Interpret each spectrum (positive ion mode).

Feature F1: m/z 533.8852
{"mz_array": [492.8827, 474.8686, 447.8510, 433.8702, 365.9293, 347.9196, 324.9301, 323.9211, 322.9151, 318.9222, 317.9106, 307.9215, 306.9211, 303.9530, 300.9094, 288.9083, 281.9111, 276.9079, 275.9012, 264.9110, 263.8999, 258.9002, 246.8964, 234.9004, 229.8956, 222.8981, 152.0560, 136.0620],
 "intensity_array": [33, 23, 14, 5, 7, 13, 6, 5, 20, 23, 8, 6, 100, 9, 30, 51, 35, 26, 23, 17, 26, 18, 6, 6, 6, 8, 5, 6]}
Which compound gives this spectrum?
Likely inorganic or metal-containing ion.

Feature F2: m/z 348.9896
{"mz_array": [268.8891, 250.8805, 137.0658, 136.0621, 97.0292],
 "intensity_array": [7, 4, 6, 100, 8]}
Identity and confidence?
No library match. No formula scored well. By mass alone: 136.0621 C5H6N5+, 97.0292 C5H5O2+. Commonly read as 136.0621 (protonated adenine), though other structures fit.

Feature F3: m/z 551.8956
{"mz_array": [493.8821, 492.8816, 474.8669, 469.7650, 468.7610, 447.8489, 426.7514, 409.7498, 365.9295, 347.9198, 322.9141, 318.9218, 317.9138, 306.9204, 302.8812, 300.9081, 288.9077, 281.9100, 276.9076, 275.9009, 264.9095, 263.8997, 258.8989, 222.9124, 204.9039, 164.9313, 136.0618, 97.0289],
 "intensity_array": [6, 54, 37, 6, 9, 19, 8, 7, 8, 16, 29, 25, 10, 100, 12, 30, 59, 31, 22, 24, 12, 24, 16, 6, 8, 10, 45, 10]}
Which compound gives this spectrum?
Likely inorganic or metal-containing ion.

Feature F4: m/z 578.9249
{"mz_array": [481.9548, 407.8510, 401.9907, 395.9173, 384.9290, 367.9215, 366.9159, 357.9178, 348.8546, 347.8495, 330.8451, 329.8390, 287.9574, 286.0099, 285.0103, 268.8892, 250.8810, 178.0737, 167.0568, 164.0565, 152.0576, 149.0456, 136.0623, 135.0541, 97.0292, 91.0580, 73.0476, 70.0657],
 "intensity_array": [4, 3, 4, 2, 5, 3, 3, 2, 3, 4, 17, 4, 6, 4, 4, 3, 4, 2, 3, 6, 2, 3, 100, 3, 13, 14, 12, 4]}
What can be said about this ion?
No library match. No formula scored well. By mass alone: 136.0623 C5H6N5+, 97.0292 C5H5O2+. Commonly read as 136.0623 (protonated adenine), though other structures fit.

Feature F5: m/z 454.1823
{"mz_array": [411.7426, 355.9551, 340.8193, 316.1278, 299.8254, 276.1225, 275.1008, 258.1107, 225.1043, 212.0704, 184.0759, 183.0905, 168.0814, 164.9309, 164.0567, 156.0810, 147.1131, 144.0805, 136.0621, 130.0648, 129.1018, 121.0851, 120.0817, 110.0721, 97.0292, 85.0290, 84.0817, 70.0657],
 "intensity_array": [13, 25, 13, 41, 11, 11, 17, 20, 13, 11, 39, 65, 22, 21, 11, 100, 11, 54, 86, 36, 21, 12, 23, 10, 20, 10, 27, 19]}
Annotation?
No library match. No formula scored well. By mass alone: 156.0810 C11H10N+, 147.1131 C6H15N2O2+, 136.0621 C5H6N5+, 120.0817 C8H10N+, 110.0721 C5H8N3+, 97.0292 C5H5O2+, 85.0290 C4H5O2+, 84.0817 C5H10N+, 70.0657 C4H8N+. Commonly read as 136.0621 (protonated adenine), 120.0817 (phenylalanine immonium), 84.0817 (lysine or pipecolate immonium), though other structures fit.

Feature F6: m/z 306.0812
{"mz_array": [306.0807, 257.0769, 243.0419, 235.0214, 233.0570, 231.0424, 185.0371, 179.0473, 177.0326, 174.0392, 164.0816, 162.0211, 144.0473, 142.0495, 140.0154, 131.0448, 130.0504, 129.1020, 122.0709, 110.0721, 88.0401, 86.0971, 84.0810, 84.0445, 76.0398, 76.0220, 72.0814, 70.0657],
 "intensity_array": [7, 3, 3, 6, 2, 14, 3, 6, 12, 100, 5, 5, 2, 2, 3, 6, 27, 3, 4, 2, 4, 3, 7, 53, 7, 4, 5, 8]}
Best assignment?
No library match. No formula scored well. Precursor loses C5H8O4 to 174.0392, C6H8O6 to 130.0504. By mass alone: 130.0504 C5H8NO3+, 84.0810 C5H10N+, 84.0445 C4H6NO+, 76.0398 C2H6NO2+, 70.0657 C4H8N+. Commonly read as 84.0445 (glutamate or glutamine fragment), though other structures fit.

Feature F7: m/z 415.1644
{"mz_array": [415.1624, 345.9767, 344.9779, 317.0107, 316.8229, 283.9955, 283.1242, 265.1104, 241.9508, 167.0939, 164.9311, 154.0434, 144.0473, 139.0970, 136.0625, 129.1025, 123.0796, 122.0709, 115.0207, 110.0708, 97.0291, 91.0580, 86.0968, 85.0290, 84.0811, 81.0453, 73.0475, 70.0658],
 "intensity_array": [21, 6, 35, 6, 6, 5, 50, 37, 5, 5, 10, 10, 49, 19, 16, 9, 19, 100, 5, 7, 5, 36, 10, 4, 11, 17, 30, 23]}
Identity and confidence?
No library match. No formula scored well. Precursor loses C5H8O4 to 283.1242. By mass alone: 136.0625 C5H6N5+, 129.1025 C6H13N2O+, 97.0291 C5H5O2+, 86.0968 C5H12N+, 84.0811 C5H10N+, 81.0453 C4H5N2+, 70.0658 C4H8N+. Commonly read as 136.0625 (protonated adenine), 70.0658 (proline immonium), though other structures fit.

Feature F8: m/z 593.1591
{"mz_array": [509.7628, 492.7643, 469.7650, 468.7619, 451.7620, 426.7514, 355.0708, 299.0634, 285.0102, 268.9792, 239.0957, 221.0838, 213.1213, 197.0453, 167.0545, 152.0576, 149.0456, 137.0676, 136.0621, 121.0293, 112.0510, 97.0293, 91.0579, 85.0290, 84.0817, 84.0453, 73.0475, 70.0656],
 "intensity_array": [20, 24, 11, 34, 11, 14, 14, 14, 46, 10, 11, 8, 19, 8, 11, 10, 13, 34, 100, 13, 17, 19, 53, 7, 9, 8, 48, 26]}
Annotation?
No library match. No formula scored well. By mass alone: 136.0621 C5H6N5+, 112.0510 C4H6N3O+, 97.0293 C5H5O2+, 85.0290 C4H5O2+, 84.0817 C5H10N+, 84.0453 C4H6NO+, 70.0656 C4H8N+. Commonly read as 136.0621 (protonated adenine), 70.0656 (proline immonium), though other structures fit.

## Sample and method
Source given for the study: Rattus norvegicus
Acquired on: Thermo Q Exactive HF-X Orbitrap
Method: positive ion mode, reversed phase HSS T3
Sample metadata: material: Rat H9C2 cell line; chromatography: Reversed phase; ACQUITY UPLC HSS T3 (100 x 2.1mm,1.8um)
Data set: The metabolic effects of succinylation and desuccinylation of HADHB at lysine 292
